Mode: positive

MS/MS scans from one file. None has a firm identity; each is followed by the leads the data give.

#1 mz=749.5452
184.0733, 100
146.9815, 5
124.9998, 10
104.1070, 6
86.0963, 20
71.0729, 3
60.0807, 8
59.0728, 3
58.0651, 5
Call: Low-mass fragments fit 104.1070 C5H14NO+, 86.0963 C5H12N+, 60.0807 C3H10N+. Formula: undetermined. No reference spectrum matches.

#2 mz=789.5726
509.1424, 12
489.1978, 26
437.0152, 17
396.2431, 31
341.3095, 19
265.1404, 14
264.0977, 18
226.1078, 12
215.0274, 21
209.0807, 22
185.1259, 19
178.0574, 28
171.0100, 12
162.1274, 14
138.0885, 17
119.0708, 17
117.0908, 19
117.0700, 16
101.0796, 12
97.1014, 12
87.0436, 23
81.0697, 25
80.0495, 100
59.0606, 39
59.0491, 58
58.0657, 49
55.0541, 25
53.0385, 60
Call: Low-mass fragments fit 87.0436 C4H7O2+, 81.0697 C6H9+, 80.0495 C5H6N+, 59.0606 C2H7N2+, 59.0491 C3H7O+, 58.0657 C3H8N+, 55.0541 C4H7+, 53.0385 C4H5+. Formula: undetermined. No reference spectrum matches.

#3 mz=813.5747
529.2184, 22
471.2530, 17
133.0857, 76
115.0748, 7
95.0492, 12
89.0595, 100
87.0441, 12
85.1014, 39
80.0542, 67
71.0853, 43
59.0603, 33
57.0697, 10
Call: Low-mass fragments fit 133.0857 C6H13O3+, 95.0492 C6H7O+, 89.0595 C4H9O2+, 87.0441 C4H7O2+, 85.1014 C6H13+, 71.0853 C5H11+, 59.0603 C2H7N2+, 57.0697 C4H9+. Formula: undetermined. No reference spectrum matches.

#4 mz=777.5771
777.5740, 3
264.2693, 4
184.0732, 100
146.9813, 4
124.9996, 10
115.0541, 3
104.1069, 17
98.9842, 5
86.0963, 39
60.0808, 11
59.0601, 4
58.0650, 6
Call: Fragment formulas: 184.0732 C5H15NO4P+, 104.1069 C5H14NO+, 86.0963 C5H12N+, 60.0808 C3H10N+. Ion formula probably C41H82N2O9P+.

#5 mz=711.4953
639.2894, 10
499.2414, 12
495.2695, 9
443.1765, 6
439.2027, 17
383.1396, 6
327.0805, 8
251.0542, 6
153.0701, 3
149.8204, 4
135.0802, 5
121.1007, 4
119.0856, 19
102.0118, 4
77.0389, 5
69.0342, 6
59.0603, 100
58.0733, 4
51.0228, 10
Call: Low-mass fragments fit 135.0802 C9H11O+, 119.0856 C9H11+, 77.0389 C6H5+, 69.0342 C4H5O+, 59.0603 C2H7N2+, 51.0228 C4H3+. Formula: undetermined. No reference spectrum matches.

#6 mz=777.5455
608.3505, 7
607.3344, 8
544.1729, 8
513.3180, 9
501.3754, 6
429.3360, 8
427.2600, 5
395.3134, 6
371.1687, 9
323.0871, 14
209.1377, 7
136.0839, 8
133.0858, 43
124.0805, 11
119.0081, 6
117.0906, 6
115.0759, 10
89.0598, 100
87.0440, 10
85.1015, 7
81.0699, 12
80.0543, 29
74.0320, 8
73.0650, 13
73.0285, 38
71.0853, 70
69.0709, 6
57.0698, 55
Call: Low-mass fragments fit 133.0858 C6H13O3+, 89.0598 C4H9O2+, 87.0440 C4H7O2+, 81.0699 C6H9+, 73.0650 C4H9O+, 73.0285 C3H5O2+, 71.0853 C5H11+, 57.0698 C4H9+. Formula: undetermined. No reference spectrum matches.

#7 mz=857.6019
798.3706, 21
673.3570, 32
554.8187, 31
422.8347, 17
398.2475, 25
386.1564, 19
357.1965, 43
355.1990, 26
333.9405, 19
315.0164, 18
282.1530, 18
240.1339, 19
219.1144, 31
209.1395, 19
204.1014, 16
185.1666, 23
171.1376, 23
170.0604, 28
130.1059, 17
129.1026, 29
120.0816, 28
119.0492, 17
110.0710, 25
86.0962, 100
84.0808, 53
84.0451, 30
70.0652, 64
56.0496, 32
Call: Low-mass fragments fit 129.1026 C6H13N2O+, 110.0710 C5H8N3+, 86.0962 C5H12N+, 84.0808 C5H10N+, 70.0652 C4H8N+, 56.0496 C3H6N+. Formula: undetermined. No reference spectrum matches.

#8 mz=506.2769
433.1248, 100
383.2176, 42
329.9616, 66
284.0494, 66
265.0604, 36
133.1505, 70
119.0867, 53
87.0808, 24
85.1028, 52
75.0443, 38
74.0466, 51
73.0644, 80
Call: Low-mass fragments fit 87.0808 C5H11O+, 75.0443 C3H7O2+. Formula: undetermined. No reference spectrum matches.

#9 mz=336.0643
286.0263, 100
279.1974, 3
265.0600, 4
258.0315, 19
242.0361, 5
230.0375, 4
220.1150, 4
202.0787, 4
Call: [M+H]+ of C16H14ClNO5; a weak lead is COC(=O)c1c(C)nc(CO)c(C(=O)O)c1-c1ccccc1Cl or something close to it.
Structure candidates for C16H14ClNO5 [M+H]+, most likely first: COC(=O)c1c(C)nc(CO)c(C(=O)O)c1-c1ccccc1Cl 41%; other 59%

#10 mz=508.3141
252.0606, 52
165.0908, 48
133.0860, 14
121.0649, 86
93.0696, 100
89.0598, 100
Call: Main product ions: 121.0649 C8H9O+, 93.0696 C7H9+, 89.0598 C4H9O2+. Likely OCCOCCOCCOCCOCCOCCOCCOCCOCCOc1ccccc1 (C24H42O10, [M+NH4]+). Likely class: Phenol ethers.
Structure candidates for C24H42O10 [M+NH4]+, most likely first: OCCOCCOCCOCCOCCOCCOCCOCCOCCOc1ccccc1 73%; other 27%

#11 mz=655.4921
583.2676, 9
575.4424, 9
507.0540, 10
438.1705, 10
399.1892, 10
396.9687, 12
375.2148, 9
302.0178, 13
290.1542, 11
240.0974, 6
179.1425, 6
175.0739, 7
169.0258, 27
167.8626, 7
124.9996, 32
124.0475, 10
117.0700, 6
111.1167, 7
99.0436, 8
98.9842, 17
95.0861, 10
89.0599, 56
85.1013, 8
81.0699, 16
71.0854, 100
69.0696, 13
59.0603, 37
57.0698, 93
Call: Low-mass fragments fit 95.0861 C7H11+, 89.0599 C4H9O2+, 85.1013 C6H13+, 81.0699 C6H9+, 71.0854 C5H11+, 69.0696 C5H9+, 59.0603 C2H7N2+, 57.0698 C4H9+. Formula: undetermined. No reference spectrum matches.

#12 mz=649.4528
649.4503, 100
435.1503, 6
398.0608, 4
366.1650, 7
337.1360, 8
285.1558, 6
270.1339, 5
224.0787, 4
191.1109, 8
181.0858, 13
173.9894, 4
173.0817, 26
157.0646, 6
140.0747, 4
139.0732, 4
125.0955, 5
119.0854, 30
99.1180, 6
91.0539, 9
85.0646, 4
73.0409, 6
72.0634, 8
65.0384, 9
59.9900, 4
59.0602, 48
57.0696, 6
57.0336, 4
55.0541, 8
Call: Low-mass fragments fit 119.0854 C9H11+, 91.0539 C7H7+, 85.0646 C5H9O+, 65.0384 C5H5+, 59.0602 C2H7N2+, 57.0696 C4H9+, 57.0336 C3H5O+, 55.0541 C4H7+. Formula: undetermined. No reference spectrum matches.

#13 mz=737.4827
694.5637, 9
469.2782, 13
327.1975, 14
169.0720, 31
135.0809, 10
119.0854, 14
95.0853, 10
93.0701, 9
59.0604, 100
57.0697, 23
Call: Low-mass fragments fit 169.0720 C6H9N4O2+, 135.0809 C9H11O+, 119.0854 C9H11+, 95.0853 C7H11+, 93.0701 C7H9+, 59.0604 C2H7N2+, 57.0697 C4H9+. Formula: undetermined. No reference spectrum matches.

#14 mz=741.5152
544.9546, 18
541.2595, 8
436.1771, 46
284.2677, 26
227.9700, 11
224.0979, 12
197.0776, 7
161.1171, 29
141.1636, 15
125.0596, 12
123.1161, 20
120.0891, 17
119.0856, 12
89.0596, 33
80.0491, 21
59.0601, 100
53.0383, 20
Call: Low-mass fragments fit 161.1171 C8H17O3+, 141.1636 C10H21+, 123.1161 C9H15+, 119.0856 C9H11+, 89.0596 C4H9O2+, 80.0491 C5H6N+, 59.0601 C2H7N2+, 53.0383 C4H5+. Formula: undetermined. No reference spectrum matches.

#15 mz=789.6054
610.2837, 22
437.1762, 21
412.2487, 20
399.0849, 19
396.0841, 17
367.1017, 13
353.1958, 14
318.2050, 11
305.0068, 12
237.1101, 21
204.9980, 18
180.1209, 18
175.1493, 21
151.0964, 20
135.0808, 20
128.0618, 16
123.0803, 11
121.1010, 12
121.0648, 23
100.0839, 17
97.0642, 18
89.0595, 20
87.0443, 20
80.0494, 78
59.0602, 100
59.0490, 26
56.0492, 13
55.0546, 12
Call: Low-mass fragments fit 135.0808 C9H11O+, 121.0648 C8H9O+, 89.0595 C4H9O2+, 87.0443 C4H7O2+, 80.0494 C5H6N+, 59.0602 C2H7N2+, 59.0490 C3H7O+, 56.0492 C3H6N+. Formula: undetermined. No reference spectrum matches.
